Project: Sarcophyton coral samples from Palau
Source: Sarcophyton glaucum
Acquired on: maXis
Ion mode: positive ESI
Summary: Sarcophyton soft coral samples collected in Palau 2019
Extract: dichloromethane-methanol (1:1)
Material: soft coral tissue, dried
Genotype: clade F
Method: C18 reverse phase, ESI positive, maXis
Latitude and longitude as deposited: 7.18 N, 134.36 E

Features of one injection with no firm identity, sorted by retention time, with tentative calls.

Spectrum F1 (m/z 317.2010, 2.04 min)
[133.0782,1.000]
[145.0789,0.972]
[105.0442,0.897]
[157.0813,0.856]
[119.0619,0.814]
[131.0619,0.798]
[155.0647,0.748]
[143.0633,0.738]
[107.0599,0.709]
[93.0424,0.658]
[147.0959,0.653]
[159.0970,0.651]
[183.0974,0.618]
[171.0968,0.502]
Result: Fragments with one fitting formula: 107.0599 C6H7N2+, 105.0442 C6H5N2+.

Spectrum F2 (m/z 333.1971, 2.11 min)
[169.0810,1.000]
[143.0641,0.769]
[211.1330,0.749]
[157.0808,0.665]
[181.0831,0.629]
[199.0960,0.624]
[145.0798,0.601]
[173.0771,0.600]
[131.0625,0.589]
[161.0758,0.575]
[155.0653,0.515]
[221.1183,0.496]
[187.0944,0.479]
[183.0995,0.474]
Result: Unknown.

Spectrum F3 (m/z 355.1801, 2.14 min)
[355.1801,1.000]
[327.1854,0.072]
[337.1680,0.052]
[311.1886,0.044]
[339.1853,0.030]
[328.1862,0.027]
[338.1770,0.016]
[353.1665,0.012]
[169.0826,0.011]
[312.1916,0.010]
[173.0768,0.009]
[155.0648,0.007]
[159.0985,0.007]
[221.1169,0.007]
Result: Precursor loses H2O to 337.1680, CO to 327.1854, CO2 to 311.1886.
